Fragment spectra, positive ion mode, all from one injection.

{"id": "S1", "pepmass": 352.3218, "peakList": [[81.070,760,"C6H9+"],[83.086,235,"C6H11+"],[95.086,999,"C7H11+"],[97.102,132,"C7H13+"],[109.101,689,"C8H13+"],[121.101,84,"C9H13+"],[123.117,442,"C9H15+"],[133.101,73,"C10H13+"],[135.117,141,"C10H15+"],[137.132,155,"C10H17+"],[141.127,140,"C9H17O+"],[161.132,159,"C12H17+"],[317.284,65,"C22H37O+"],[335.295,434,"C22H39O2+"]]}
ID: A weak lead: FA 22:3, C22H38O2, [M+NH4]+. RT 6.8 min.

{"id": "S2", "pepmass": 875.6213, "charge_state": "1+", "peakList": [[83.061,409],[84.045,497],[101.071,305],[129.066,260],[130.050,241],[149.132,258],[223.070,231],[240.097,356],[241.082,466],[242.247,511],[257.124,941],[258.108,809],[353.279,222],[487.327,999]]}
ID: By mass alone: 149.132 C11H17+, 130.050 C5H8NO3+, 129.066 C5H9N2O2+, 101.071 C4H9N2O+, 84.045 C4H6NO+, 83.061 C4H7N2+. Often a marker: 84.045 (glutamate or glutamine fragment); isomers are possible. RT 6.4 min.

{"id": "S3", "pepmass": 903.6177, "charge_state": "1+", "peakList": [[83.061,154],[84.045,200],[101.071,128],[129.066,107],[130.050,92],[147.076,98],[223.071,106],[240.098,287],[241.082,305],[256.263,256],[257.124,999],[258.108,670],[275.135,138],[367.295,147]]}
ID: By mass alone: 147.076 C5H11N2O3+, 130.050 C5H8NO3+, 129.066 C5H9N2O2+, 101.071 C4H9N2O+, 84.045 C4H6NO+, 83.061 C4H7N2+. Often a marker: 84.045 (glutamate or glutamine fragment); isomers are possible. RT 6.6 min.

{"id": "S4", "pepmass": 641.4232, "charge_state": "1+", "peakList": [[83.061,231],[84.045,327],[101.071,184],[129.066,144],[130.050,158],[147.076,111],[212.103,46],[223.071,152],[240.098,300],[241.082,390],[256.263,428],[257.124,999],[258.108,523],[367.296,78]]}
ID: By mass alone: 147.076 C5H11N2O3+, 130.050 C5H8NO3+, 129.066 C5H9N2O2+, 101.071 C4H9N2O+, 84.045 C4H6NO+, 83.061 C4H7N2+. Often a marker: 84.045 (glutamate or glutamine fragment); isomers are possible. Ranked ion formulas (unconfirmed): C31H57N6O8+, score 0.23. RT 6.6 min.

{"id": "S5", "pepmass": 217.1067, "peakList": [[83.050,111,"C5H7O+"],[83.073,25],[89.060,56,"C4H9O2+"],[91.055,30],[101.060,67,"C5H9O2+"],[111.044,463,"C6H7O2+"],[129.055,54,"C6H9O3+"],[129.070,133],[130.033,110],[155.070,999,"C8H11O3+"],[173.081,737,"C8H13O4+"],[199.096,55],[217.106,738,"precursor"]]}
ID: Tentatively Lactone G (AA-DEG), O=C1CCCCC(=O)OCCOCCO1 or a related isomer (C10H16O5, [M+H]+). RT 6.7 min.
Chance of each structure for C10H16O5 [M+H]+: Lactone G (AA-DEG), O=C1CCCCC(=O)OCCOCCO1: 0.30 | not listed: 0.70

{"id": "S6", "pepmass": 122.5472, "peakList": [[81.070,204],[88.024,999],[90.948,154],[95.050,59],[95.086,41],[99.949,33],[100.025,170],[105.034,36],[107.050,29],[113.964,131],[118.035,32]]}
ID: Unassigned. RT 6.6 min.

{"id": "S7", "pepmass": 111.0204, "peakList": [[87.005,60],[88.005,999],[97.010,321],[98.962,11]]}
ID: Likely formula C2H7O3P ([M+H]+, ion C2H8O3P+). Much of the strong signal is not assigned to this ion. RT 6.7 min.

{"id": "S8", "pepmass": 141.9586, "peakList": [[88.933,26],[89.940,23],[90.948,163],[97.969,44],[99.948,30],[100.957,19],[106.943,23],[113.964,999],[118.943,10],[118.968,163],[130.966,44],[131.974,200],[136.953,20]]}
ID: Likely inorganic or metal-containing ion. RT 6.8 min.

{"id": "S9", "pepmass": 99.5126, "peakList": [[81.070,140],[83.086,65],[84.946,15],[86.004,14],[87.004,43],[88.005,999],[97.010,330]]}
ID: Unknown. RT 6.6 min.

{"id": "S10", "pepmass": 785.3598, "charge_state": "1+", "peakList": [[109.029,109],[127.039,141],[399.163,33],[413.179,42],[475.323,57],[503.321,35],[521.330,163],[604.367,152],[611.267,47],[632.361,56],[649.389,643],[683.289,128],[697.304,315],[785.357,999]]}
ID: By mass alone: 127.039 C6H7O3+, 109.029 C6H5O2+. RT 6.4 min.

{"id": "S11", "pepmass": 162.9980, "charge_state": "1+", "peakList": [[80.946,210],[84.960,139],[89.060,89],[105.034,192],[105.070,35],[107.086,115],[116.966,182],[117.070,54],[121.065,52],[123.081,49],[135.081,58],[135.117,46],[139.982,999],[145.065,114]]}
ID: No annotation. RT 6.4 min.

{"id": "S12", "pepmass": 287.2215, "peakList": [[81.070,32],[83.086,56,"C6H11+"],[85.102,205,"C6H13+"],[86.105,99],[111.117,999,"C8H15+"],[123.117,70,"C9H15+"],[136.039,42],[152.018,79],[161.023,94],[169.122,51,"C10H17O2+"],[219.991,129],[237.018,32],[238.002,154],[277.050,61]]}
ID: Likely formula C16H30O4 ([M+H]+, ion C16H31O4+). RT 6.6 min.
Chance of each structure for C16H30O4 [M+H]+: 2,2,4-Trimethyl-1,3-pentadienol diisobutyrate, CC(C)C(=O)OCC(C)(C)C(OC(=O)C(C)C)C(C)C: 0.25 | 2,4,4-trimethylpentane-1,3-diyl bis(2-methylpropanoate), CC(C)C(=O)OCC(C)C(OC(=O)C(C)C)C(C)(C)C: 0.05 | not listed: 0.70

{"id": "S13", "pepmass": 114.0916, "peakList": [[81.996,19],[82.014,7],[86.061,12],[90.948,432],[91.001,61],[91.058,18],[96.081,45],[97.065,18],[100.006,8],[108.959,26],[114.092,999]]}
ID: Ion formula C6H12NO+; adduct and structure open. RT 6.5 min.

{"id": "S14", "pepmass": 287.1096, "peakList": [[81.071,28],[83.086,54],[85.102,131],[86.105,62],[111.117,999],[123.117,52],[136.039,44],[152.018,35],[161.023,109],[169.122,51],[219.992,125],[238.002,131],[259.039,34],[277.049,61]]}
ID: By mass alone: 123.117 C9H15+, 85.102 C6H13+, 83.086 C6H11+. Ranked ion formulas (unconfirmed): C17H19O2S+, score 0.16; C11H20NaO7+, score 0.08. RT 6.6 min.

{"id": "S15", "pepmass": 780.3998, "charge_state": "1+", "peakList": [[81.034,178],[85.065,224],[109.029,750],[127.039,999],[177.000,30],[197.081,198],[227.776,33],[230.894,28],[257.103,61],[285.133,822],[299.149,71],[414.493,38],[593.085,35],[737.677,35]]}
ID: By mass alone: 127.039 C6H7O3+, 109.029 C6H5O2+, 85.065 C5H9O+, 81.034 C5H5O+. RT 6.4 min.

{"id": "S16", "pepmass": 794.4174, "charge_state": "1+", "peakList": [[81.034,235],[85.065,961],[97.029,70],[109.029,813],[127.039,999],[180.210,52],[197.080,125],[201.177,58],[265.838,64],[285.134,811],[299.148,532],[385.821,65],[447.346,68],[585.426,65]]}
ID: By mass alone: 127.039 C6H7O3+, 109.029 C6H5O2+, 97.029 C5H5O2+, 85.065 C5H9O+, 81.034 C5H5O+. RT 6.6 min.

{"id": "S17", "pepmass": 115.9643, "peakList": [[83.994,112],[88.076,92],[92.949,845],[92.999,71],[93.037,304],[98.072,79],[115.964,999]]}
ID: Not annotated. RT 7.1 min.

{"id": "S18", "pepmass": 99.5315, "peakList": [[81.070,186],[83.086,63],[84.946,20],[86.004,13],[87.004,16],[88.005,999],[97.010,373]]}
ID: Not annotated. RT 6.5 min.

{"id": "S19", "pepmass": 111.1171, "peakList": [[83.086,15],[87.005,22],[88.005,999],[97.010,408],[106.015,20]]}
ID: Tentative composition C8H15+. Much of the strong signal is not assigned to this ion. RT 6.6 min.

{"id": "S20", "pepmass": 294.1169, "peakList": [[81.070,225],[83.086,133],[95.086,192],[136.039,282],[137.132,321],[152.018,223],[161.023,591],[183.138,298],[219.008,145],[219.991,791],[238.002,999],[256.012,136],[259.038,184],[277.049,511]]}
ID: By mass alone: 137.132 C10H17+, 95.086 C7H11+, 83.086 C6H11+, 81.070 C6H9+. RT 6.8 min.

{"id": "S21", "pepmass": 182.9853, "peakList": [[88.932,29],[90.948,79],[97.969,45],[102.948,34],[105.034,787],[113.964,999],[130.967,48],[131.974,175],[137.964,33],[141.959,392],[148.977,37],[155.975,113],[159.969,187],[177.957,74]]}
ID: Likely inorganic or metal-containing ion. RT 6.8 min.

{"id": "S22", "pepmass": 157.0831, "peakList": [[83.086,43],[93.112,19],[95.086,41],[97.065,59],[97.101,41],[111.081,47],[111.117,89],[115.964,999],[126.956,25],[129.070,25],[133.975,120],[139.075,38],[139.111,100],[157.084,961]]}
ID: Not annotated. RT 6.9 min.

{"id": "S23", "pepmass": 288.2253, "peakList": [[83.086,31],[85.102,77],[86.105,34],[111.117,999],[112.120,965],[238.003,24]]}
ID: Likely formula C16H30O4 ([M+H]+, ion C16H31O4+). What was isolated is the M+1 isotope of that ion. RT 6.5 min.

{"id": "S24", "pepmass": 585.2777, "peakList": [[89.060,30],[124.037,28],[186.016,999,"C8H5NNaO3+"],[200.032,55,"C9H7NNaO3+"],[205.120,17],[215.079,54,"C10H12N2NaO2+"],[243.074,680,"C11H12N2NaO3+"],[257.090,30],[259.069,170,"C11H12N2NaO4+"],[287.063,239,"C11H13NO8+•"],[288.157,12],[321.203,106,"C14H29N2O6+"],[422.251,129,"C21H37NNaO6+"]]}
ID: Tentatively CCCCCCCC1C(=O)OC(C)C(NC(=O)c2cccc(NC=O)c2O)C(=O)OC(C)C1OC(=O)CC(C)C or a related isomer (C29H42N2O9, [M+Na]+). Class: Benzene and substituted derivatives. RT 7.0 min.
Chance of each structure for C29H42N2O9 [M+Na]+: CCCCCCCC1C(=O)OC(C)C(NC(=O)c2cccc(NC=O)c2O)C(=O)OC(C)C1OC(=O)CC(C)C: 0.06 | Antimycin A15, CCCCCCC1C(=O)OC(C)C(NC(=O)c2cccc(NC=O)c2O)C(=O)OC(C)C1OC(=O)CCC(C)C: 0.06 | CCCCCCC1C(=O)OC(C)C(NC(=O)c2cccc(NC=O)c2O)C(=O)OC(C)C1OC(=O)CCCCC: 0.04 | not listed: 0.84

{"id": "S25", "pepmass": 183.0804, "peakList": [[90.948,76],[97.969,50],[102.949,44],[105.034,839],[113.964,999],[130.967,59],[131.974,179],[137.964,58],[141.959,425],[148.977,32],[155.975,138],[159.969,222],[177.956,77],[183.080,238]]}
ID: Tentative composition C13H11O+. Much of the strong signal is not assigned to this ion. RT 6.8 min.

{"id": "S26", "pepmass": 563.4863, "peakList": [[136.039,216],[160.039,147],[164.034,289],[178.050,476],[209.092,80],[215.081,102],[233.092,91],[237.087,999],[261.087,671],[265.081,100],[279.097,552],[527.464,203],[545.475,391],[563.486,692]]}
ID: Ion formula C35H64NO4+; adduct and structure open. What was isolated is the M+1 isotope of that ion. RT 6.9 min.

{"id": "S27", "pepmass": 521.2859, "charge_state": "1+", "peakList": [[136.039,363,"C7H6NO2+"],[154.049,50,"C7H8NO3+"],[164.034,14],[191.081,115,"C10H11N2O2+"],[192.065,11],[209.092,71,"C10H13N2O3+"],[237.087,999,"C11H13N2O4+"]]}
ID: Tentatively CCCCCCC1C(=O)OC(C)C(NC(=O)c2cccc(N)c2O)C(=O)OC(C)C1OC(=O)CC(C)C or a related isomer (C27H40N2O8, [M+H]+). RT 6.9 min.
Chance of each structure for C27H40N2O8 [M+H]+: CCCCCCC1C(=O)OC(C)C(NC(=O)c2cccc(N)c2O)C(=O)OC(C)C1OC(=O)CC(C)C: 0.17 | Deformylated antimycin A1a, CCCCCCC1C(=O)OC(C)C(NC(=O)c2cccc(N)c2O)C(=O)OC(C)C1OC(=O)C(C)CC: 0.05 | not listed: 0.78

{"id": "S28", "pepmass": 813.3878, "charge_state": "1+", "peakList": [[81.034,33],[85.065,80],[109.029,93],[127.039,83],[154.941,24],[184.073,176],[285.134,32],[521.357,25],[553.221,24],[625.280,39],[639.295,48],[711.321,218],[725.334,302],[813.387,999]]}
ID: By mass alone: 127.039 C6H7O3+, 109.029 C6H5O2+, 85.065 C5H9O+, 81.034 C5H5O+. RT 6.8 min.

{"id": "S29", "pepmass": 275.2582, "charge_state": "1+", "peakList": [[85.102,218,"C6H13+"],[89.060,999],[107.071,533,"C4H11O3+"],[147.080,48]]}
ID: Likely 2-(2-dodecoxyethoxy)ethanol, CCCCCCCCCCCCOCCOCCO or a close isomer (C16H34O3, [M+H]+). RT 6.5 min.
Chance of each structure for C16H34O3 [M+H]+: 2-(2-dodecoxyethoxy)ethanol, CCCCCCCCCCCCOCCOCCO: 0.76 | not listed: 0.24

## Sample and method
Organism: Streptomyces albus
Mass spectrometer: Q Exactive
Study design: Streptomyces albus J1074 was grown on ISP2 agar for 6 days and extracted with butanol and methanol. An uninoculated ISP2 agar extract serves as the medium blank for metabolite profiling.
Preparation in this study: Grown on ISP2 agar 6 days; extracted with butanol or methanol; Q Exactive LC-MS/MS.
Run details: strain: J1074; time: 6 days; medium: ISP2 agar
Project: Streptomyces albus J1074
